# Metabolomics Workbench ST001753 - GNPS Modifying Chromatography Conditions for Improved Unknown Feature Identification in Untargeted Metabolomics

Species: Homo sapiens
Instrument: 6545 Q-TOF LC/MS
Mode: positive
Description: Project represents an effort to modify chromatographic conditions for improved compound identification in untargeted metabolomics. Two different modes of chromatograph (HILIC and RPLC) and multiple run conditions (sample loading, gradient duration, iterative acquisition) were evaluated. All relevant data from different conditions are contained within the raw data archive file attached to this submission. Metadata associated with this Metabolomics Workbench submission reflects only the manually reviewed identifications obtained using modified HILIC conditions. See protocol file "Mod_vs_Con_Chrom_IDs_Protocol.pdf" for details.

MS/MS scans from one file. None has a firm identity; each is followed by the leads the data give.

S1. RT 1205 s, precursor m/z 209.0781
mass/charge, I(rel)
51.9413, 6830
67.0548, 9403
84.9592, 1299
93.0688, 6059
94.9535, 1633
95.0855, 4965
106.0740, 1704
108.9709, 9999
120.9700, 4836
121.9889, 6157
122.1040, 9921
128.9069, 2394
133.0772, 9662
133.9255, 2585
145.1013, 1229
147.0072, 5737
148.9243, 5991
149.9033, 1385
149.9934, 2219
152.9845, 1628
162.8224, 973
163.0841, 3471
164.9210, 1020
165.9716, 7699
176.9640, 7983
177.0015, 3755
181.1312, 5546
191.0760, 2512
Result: Small ions: 95.0855 C7H11+, 67.0548 C5H7+.

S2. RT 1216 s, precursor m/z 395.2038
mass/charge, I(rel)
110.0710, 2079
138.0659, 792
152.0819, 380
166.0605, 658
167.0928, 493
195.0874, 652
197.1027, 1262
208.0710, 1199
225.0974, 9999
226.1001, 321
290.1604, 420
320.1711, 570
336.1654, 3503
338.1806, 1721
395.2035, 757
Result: C17H27N6O5+; most likely C17H26N6O5 as [M+H]+. No structure assigned. (p = 0.75).
Peaks: 395.2035 precursor | 338.1806 C15H24N5O4+ loss of C2H3NO | 336.1654 C15H22N5O4+ loss of C2H5NO | 320.1711 C15H22N5O3+ loss of C2H5NO2 | 290.1604 C14H20N5O2+ | 225.0974 C9H13N4O3+ | 208.0710 C9H10N3O3+ | 197.1027 C8H13N4O2+ | 195.0874 C8H11N4O2+ | 167.0928 C7H11N4O+ | 166.0605 C7H8N3O2+ | 138.0659 C6H8N3O+ | 110.0710 C5H8N3+

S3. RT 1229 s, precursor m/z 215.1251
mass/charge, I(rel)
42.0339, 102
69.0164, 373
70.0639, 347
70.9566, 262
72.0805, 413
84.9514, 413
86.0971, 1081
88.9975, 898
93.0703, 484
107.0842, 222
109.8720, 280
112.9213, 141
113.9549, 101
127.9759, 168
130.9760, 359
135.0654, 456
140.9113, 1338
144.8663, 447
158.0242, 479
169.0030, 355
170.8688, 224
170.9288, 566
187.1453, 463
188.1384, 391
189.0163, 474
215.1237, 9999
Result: Small ions: 72.0805 C4H10N+, 42.0339 C2H4N+.
